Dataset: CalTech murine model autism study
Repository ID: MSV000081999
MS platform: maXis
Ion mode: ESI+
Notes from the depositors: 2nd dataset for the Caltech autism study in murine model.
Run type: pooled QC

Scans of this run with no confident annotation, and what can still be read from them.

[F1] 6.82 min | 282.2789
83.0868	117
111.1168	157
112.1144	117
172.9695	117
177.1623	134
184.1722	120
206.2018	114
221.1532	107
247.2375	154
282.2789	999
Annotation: Best ion formula, uncertain: C18H36NO+.

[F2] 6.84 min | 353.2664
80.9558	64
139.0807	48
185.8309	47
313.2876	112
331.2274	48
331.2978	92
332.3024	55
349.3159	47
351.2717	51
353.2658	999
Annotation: Ion formula C19H38NaO4+; adduct and structure open. This ion alone may not settle the call.

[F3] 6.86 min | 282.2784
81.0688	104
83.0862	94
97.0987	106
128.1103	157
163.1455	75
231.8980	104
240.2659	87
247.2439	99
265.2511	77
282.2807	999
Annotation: Mass differences fit NH3 to 265.2511.

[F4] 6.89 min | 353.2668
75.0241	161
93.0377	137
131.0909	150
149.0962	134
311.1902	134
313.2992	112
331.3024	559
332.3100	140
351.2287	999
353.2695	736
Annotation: Fragments with one fitting formula: 149.0962 C10H13O+.

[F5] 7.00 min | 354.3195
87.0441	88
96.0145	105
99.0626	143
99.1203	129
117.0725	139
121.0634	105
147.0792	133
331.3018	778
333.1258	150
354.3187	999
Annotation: Fragments with one fitting formula: 87.0441 C4H7O2+.

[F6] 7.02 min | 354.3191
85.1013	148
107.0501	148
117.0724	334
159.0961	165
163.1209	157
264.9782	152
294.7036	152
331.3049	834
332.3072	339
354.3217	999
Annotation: Fragments with one fitting formula: 85.1013 C6H13+.

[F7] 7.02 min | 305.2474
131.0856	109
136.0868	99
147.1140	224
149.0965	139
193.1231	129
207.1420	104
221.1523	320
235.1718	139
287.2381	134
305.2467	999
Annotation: Ion formula C20H33O2+; adduct and structure open.

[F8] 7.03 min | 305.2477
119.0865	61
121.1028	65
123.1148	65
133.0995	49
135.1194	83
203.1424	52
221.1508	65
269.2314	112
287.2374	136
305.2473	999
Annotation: Ion formula C20H33O2+; adduct and structure open.

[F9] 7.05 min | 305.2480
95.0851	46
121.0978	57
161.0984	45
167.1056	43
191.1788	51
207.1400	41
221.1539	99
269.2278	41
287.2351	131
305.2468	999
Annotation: Ion formula C20H33O2+; adduct and structure open.

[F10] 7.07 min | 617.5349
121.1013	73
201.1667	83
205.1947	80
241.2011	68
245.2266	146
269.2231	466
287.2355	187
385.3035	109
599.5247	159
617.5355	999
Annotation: Mass differences fit H2O to 599.5247. Fragments with one fitting formula: 121.1013 C9H13+.

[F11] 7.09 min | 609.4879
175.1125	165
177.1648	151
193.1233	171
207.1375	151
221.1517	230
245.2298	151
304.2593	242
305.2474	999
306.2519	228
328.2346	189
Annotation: Best ion formula, uncertain: C40H65O4+. This ion alone may not settle the call.

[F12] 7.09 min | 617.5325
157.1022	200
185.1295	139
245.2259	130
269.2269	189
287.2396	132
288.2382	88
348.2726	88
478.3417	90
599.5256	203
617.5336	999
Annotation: No confident match or formula.

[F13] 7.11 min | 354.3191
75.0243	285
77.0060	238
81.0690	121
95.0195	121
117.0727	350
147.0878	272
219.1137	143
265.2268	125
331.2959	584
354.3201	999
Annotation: Fragments with one fitting formula: 81.0690 C6H9+.

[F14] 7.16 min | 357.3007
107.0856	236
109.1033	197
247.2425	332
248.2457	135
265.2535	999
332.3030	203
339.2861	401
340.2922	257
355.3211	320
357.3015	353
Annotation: Ion formula C21H41O4+; adduct and structure open.

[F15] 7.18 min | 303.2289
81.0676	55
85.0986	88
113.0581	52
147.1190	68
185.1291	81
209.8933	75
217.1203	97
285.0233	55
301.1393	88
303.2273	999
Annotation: Best ion formula, uncertain: C18H32NaO2+. This scan alone may not settle the call.

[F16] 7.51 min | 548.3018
105.0487	75
119.0856	999	C9H11+
120.0856	82
133.0654	120	C9H9O+
217.1192	55
263.1278	140	C16H15N4+
397.1970	115
476.3121	83
531.2748	524	C34H35N4O2+
532.2723	160
Annotation: Best ion formula, uncertain: C34H38N5O2+.

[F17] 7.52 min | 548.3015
119.0844	999	C9H11+
120.0882	62
133.0637	150	C9H9O+
263.1332	113
331.2156	92	C23H27N2+
395.2592	59
397.1921	99	C26H25N2O2+
450.2837	51
531.2723	389	C34H35N4O2+
532.2737	170
Annotation: Best ion formula, uncertain: C34H38N5O2+.

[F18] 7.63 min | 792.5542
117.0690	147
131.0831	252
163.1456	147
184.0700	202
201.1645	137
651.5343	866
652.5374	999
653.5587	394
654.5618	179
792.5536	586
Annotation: Best ion formula, uncertain: C45H79NO8P+.

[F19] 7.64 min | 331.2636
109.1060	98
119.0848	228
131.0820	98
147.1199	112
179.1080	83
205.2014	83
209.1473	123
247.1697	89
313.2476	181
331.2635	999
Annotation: Ion formula C22H35O2+; adduct and structure open.

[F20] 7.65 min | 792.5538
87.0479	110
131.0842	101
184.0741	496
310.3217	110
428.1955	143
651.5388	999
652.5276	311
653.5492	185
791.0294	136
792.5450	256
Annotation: Ion formula C45H79NO8P+; adduct and structure open.

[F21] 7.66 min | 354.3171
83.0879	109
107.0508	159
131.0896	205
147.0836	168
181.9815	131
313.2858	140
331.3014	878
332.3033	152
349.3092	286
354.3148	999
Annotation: Unknown.

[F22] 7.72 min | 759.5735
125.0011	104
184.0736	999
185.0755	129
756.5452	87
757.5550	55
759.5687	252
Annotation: Probably PC 34:2, C42H80NO8P, as [M+H]+. What was isolated is the M+1 isotope of that ion.

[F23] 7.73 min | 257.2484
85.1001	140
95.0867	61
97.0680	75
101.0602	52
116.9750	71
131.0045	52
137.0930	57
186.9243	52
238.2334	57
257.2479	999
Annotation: Ion formula C16H33O2+; adduct and structure open. This scan alone may not settle the call.

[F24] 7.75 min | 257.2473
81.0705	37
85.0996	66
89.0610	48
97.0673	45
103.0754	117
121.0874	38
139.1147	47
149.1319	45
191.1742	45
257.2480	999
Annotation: Ion formula C16H33O2+; adduct and structure open. Possibly formed in the source.

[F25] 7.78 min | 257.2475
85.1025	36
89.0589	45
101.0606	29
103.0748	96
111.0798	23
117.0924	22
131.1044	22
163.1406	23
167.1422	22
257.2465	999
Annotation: Ion formula C16H33O2+; adduct and structure open. Possibly formed in the source.

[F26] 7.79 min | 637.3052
147.1151	94
239.0496	49
337.0232	306	C11H15O8P2+
338.0281	49
393.0876	178
394.0862	48
525.1804	111	C25H35O8P2+
581.2427	542	C29H43O8P2+
582.2453	157
637.3056	999	C33H51O8P2+ precursor
Annotation: Best ion formula, uncertain: C33H51O8P2+.
Possible structures for C33H50O8P2 [M+H]+ (probability): CC(C)(C)c1ccc(OP2(=O)OCC3(CO2)COP(=O)(Oc2ccc(C(C)(C)C)cc2C(C)(C)C)OC3)c(C(C)(C)C)c1: 0.28; other: 0.72

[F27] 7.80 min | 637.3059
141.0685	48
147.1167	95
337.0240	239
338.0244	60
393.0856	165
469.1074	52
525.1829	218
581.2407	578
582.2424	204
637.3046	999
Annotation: Mass differences fit C4H8 to 581.2407. Fragments with one fitting formula: 147.1167 C11H15+.

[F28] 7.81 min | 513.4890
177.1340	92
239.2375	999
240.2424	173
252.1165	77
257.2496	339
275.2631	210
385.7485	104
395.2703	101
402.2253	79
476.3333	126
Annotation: Ion formula C32H65O4+; adduct and structure open. This scan alone may not settle the call.

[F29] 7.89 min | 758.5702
146.9809	59
184.0730	999	C5H15NO4P+
185.0774	56
571.4874	43
695.4692	50
696.4692	63
754.5340	102
755.5350	201
756.5471	89
758.5691	481	C42H81NO8P+ precursor
Annotation: C42H81NO8P+; most likely C42H80NO8P as [M+H]+. No structure assigned. Class: Glycerophospholipids. This scan alone may not settle the call.

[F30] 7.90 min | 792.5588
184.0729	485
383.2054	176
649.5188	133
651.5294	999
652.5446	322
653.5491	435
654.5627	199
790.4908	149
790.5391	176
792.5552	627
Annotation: Unknown.
